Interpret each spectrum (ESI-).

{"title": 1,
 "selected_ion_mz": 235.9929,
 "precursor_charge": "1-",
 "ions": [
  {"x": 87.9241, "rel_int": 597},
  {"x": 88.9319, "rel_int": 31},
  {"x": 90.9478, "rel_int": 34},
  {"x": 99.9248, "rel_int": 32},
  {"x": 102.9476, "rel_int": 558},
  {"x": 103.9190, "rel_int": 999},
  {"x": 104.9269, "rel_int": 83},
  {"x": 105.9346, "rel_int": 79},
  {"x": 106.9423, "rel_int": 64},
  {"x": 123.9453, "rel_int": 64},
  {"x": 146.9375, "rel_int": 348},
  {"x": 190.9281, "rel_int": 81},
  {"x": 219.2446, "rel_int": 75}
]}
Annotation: Likely inorganic or metal-containing ion. The spectrum may be mixed. It comes off at 2.7 min. Collision energy 40.

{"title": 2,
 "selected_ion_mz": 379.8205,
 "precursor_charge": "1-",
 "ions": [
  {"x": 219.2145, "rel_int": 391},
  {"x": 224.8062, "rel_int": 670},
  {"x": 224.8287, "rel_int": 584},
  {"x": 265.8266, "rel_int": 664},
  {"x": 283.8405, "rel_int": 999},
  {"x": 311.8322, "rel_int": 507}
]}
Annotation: Likely inorganic or metal-containing ion. It comes off at 2.7 min. Collision energy 40.

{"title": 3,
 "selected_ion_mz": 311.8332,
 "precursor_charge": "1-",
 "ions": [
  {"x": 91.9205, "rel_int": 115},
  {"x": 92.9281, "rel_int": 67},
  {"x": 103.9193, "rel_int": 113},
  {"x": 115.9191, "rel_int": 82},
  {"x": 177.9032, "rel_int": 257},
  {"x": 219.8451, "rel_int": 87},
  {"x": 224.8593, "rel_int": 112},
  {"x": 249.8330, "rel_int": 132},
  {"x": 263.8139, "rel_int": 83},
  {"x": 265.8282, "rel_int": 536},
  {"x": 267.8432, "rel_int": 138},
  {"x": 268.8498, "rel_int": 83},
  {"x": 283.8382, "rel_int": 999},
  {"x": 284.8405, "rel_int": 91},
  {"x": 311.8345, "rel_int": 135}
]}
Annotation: Likely inorganic or metal-containing ion. It comes off at 2.7 min. Collision energy 40.

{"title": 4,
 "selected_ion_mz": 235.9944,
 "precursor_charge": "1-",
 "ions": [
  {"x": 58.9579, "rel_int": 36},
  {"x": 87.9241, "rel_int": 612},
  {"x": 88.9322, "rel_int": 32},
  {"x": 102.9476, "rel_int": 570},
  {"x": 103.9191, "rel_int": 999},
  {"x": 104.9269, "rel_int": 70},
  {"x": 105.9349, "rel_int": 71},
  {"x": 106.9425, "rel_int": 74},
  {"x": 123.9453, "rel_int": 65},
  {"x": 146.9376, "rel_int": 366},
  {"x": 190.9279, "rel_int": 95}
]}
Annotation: Likely inorganic or metal-containing ion. The spectrum may be mixed. It comes off at 2.7 min. Collision energy 40.

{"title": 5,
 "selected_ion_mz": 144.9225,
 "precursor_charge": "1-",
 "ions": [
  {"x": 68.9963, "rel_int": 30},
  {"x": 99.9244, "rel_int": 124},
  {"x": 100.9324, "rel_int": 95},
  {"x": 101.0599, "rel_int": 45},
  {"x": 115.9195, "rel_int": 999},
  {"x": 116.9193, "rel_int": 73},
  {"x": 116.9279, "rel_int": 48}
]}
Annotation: Likely inorganic or metal-containing ion. It comes off at 2.7 min. Collision energy 40.

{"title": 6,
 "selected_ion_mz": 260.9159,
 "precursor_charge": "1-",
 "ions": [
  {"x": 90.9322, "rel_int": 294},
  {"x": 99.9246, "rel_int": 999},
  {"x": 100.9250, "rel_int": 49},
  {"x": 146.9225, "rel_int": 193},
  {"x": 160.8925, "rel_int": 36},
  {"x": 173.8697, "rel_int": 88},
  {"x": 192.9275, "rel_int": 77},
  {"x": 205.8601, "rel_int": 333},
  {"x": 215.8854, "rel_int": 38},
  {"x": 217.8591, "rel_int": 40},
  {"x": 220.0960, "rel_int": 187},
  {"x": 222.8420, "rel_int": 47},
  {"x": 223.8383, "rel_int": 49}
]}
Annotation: Likely inorganic or metal-containing ion. It comes off at 2.7 min. Collision energy 40.

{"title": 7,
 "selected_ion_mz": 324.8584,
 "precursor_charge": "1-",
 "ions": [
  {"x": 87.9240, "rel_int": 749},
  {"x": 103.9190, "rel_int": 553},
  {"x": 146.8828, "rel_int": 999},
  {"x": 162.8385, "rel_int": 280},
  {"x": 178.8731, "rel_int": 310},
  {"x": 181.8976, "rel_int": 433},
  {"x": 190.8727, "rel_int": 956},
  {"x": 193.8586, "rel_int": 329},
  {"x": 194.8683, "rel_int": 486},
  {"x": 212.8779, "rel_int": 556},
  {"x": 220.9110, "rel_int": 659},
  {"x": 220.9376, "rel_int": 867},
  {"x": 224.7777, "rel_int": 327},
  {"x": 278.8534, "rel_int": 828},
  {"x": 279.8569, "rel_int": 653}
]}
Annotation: Likely inorganic or metal-containing ion. It comes off at 2.7 min. Collision energy 40.

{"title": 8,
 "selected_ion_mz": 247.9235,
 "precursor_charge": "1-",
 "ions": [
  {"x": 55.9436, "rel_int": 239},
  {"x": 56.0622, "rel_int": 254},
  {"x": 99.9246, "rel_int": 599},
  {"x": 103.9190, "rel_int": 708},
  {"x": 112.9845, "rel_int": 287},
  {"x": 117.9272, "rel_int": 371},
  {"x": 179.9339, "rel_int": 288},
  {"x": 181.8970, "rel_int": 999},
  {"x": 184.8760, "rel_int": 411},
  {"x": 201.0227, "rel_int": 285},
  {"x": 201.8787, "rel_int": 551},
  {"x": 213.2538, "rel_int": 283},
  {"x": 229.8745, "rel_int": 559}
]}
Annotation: Likely inorganic or metal-containing ion. The spectrum may be mixed. It comes off at 2.7 min. Collision energy 40.

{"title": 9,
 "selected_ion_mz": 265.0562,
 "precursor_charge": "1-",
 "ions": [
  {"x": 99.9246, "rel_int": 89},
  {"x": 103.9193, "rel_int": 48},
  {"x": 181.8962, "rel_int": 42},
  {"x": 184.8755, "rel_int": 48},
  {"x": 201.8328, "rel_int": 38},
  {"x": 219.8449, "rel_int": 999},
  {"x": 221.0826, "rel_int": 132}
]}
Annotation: Likely inorganic or metal-containing ion. It comes off at 2.7 min. Collision energy 40.

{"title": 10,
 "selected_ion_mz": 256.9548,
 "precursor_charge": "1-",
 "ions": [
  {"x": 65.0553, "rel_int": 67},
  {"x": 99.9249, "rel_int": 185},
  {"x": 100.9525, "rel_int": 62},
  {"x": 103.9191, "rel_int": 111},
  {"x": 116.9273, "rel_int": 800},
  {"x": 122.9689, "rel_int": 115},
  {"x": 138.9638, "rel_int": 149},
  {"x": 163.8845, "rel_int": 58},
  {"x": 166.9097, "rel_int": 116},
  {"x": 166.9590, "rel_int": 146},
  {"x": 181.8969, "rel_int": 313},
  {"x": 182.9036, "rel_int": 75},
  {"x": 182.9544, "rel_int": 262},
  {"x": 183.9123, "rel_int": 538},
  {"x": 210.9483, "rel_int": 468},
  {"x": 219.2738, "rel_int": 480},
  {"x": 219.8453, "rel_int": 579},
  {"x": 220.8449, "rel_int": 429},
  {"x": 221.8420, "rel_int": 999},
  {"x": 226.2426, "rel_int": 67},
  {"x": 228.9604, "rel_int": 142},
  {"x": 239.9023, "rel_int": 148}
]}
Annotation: Likely inorganic or metal-containing ion. It comes off at 2.7 min. Collision energy 40.

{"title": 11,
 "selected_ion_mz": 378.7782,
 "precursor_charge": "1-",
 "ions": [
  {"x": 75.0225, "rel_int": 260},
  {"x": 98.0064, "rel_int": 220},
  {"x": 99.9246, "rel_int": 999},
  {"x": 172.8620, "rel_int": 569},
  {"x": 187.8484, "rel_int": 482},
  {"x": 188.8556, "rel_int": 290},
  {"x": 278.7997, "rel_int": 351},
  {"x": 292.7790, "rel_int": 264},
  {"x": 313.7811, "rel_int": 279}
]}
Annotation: Likely inorganic or metal-containing ion. It comes off at 2.7 min. Collision energy 40.

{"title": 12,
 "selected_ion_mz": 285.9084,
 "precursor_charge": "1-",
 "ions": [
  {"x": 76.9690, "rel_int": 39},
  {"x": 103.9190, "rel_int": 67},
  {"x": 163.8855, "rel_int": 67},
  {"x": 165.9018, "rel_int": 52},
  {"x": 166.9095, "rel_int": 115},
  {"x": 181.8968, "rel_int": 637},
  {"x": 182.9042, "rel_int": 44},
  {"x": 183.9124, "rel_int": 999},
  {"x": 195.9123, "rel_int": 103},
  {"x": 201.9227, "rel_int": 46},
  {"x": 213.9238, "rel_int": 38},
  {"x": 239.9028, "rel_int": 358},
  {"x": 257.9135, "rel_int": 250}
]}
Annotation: Likely inorganic or metal-containing ion. It comes off at 2.7 min. Collision energy 40.

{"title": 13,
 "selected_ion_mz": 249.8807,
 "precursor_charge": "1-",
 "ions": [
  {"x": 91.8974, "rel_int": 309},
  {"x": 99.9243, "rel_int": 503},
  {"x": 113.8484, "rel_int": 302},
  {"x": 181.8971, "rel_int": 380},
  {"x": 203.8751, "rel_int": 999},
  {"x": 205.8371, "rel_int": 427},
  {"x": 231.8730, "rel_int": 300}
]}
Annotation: Likely inorganic or metal-containing ion. The spectrum may be mixed. It comes off at 2.7 min. Collision energy 40.

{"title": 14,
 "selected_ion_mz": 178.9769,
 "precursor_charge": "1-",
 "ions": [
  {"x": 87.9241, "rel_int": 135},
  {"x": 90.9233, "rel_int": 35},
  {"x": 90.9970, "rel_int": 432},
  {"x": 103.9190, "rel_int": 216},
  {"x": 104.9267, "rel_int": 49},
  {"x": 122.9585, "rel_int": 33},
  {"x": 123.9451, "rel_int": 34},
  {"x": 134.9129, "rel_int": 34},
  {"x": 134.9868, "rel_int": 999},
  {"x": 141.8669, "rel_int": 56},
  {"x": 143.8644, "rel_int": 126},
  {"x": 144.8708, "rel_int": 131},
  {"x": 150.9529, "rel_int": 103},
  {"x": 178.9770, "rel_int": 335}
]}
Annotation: Likely inorganic or metal-containing ion. It comes off at 2.7 min. Collision energy 40.

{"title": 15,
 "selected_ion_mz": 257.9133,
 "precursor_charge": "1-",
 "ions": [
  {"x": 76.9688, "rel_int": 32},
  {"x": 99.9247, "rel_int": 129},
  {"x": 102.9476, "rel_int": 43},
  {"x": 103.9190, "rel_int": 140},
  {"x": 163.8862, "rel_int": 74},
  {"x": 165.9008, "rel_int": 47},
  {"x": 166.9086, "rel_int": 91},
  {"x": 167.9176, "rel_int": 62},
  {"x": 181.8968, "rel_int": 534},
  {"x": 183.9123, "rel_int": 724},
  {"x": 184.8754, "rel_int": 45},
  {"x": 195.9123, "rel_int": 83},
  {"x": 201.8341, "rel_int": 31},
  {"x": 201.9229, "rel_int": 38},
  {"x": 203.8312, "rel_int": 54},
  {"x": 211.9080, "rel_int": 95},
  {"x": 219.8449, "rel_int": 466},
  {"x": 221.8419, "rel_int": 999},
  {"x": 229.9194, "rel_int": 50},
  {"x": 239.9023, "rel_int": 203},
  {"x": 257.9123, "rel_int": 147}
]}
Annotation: Likely inorganic or metal-containing ion. It comes off at 2.7 min. Collision energy 40.

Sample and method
Source: Edwardsiella tarda
MS platform: Agilent 6470A
This injection: treatment: exogenous L-arginine; material: Bacterial cells; strain: ATCC 15947; time: 5 h; medium: M9 minimal medium; sample source: Wild-type
Project: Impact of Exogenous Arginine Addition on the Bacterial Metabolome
